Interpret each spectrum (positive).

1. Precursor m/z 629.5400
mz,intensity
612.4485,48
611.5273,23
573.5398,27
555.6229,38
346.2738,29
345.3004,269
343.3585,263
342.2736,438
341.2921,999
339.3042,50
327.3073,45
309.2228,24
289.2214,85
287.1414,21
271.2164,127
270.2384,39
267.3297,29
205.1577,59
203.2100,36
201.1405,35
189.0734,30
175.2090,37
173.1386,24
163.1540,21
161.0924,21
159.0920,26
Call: Candidate ion formulas, none certain: C36H73N2O6+ (score 0.86, explains 54%). If right, neutral C36H72N2O6, [M+H]+. Under C36H73N2O6+: main product ions: 341.2921 C23H37N2+, 205.1577 C14H21O+. Elutes at 88.5 min.

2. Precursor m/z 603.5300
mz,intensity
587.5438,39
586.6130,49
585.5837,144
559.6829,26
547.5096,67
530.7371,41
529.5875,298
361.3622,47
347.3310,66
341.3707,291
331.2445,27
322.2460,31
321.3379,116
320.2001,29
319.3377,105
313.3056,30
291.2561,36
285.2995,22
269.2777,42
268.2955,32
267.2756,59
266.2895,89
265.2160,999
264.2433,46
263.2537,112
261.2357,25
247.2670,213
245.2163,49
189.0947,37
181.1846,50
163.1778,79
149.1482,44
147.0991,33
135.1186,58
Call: The ion is C39H71O4+. This scan alone may not settle the call. Elutes at 88.6 min.

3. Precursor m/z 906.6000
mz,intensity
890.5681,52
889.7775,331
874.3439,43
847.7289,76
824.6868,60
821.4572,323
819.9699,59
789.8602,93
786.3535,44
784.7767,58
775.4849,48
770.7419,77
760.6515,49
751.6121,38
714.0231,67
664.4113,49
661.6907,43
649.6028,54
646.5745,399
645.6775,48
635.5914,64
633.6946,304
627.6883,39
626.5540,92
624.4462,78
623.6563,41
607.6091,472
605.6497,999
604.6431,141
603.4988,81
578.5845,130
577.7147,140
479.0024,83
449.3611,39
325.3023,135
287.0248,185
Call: Best ion formula, uncertain: C47H89NO13P+. This ion alone may not settle the call. Elutes at 88.7 min.

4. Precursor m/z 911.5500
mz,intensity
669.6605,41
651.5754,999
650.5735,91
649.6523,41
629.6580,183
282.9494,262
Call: A weak lead: PI 38:3, C47H85O13P, [M+Na]+. This scan alone may not settle the call. Elutes at 88.9 min.
Peak formulas, by exact mass: m/z 651.5754 C39H81NaO3P+

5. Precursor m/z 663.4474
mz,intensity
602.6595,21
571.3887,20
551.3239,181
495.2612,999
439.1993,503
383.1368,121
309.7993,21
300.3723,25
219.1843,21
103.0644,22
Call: [M+H]+ of C42H63O4P; probably Tris(2,4-di-tert-butylphenyl)phosphate, CC(C)(C)c1ccc(OP(=O)(Oc2ccc(C(C)(C)C)cc2C(C)(C)C)Oc2ccc(C(C)(C)C)cc2C(C)(C)C)c(C(C)(C)C)c1 or a near isomer. Likely class: Organic phosphoric acids and derivatives. Elutes at 89.0 min.
Peak formulas, by exact mass: m/z 383.1368 C22H24O4P+ | m/z 439.1993 C26H32O4P+ | m/z 495.2612 C30H40O4P+ | m/z 551.3239 C34H48O4P+
Candidates for C42H63O4P [M+H]+, with the chance of each: Tris(2,4-di-tert-butylphenyl)phosphate, CC(C)(C)c1ccc(OP(=O)(Oc2ccc(C(C)(C)C)cc2C(C)(C)C)Oc2ccc(C(C)(C)C)cc2C(C)(C)C)c(C(C)(C)C)c1: 0.43 | tris(3,5-ditert-butylphenyl) phosphate, CC(C)(C)c1cc(OP(=O)(Oc2cc(C(C)(C)C)cc(C(C)(C)C)c2)Oc2cc(C(C)(C)C)cc(C(C)(C)C)c2)cc(C(C)(C)C)c1: 0.03 | something else: 0.54

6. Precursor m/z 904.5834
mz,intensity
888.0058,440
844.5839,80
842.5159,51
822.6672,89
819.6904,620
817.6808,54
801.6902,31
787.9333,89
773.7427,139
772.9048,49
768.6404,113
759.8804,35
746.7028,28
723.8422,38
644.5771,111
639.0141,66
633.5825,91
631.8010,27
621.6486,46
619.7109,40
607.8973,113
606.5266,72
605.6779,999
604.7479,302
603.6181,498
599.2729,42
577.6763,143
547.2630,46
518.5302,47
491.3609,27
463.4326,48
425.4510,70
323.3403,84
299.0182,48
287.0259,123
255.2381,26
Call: Best ion formula, uncertain: C47H87NO13P+. Elutes at 89.2 min.

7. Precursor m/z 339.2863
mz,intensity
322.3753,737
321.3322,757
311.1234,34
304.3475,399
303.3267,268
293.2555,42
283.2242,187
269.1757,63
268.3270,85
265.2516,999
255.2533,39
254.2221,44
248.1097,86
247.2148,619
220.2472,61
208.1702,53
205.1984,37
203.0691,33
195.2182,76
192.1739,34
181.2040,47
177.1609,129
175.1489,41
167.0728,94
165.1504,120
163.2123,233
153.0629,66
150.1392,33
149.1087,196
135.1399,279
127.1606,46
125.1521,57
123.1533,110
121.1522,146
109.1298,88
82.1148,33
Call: C21H39O3+; most likely C21H38O3 as [M+H]+. No structure assigned. Much of the strong signal is not assigned to this ion. Elutes at 89.3 min.

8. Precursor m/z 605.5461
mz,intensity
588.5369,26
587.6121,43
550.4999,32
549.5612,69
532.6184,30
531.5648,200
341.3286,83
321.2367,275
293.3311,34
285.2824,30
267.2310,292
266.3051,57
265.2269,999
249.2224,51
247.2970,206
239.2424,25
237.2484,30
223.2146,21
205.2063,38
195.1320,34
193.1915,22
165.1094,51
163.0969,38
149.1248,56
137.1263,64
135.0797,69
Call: Best ion formula, uncertain: C39H73O4+. This scan alone may not settle the call. Elutes at 89.6 min.

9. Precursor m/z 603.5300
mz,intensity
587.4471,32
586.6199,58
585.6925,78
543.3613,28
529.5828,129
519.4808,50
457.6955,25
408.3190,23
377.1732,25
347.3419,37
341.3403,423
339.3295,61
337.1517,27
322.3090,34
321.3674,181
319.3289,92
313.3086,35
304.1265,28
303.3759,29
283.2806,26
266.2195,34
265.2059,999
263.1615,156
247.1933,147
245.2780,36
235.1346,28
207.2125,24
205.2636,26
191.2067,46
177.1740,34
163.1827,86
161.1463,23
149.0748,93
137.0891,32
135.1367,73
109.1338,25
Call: Best ion formula, uncertain: C39H71O4+. Elutes at 89.7 min.

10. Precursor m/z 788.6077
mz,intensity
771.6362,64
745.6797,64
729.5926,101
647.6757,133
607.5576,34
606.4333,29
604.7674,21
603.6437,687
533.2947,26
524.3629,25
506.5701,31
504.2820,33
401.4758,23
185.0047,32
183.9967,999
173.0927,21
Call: Best ion formula, uncertain: C44H87NO8P+. This scan alone may not settle the call. Much of the strong signal is not assigned to this ion. Elutes at 89.8 min.

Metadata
Source: Homo sapiens
Mass spectrometer: LTQ Orbitrap Velos
Study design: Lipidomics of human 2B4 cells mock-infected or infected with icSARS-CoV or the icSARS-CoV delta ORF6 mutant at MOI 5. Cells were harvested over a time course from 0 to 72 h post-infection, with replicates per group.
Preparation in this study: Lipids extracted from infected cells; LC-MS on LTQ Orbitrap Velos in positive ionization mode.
This injection: method: lipidomics, positive ionization, LTQ Orbitrap Velos; strain: 2B4; material: cells; time: 24 h post-infection; dose: MOI 5; treatment: icSARS-CoV infection
Title: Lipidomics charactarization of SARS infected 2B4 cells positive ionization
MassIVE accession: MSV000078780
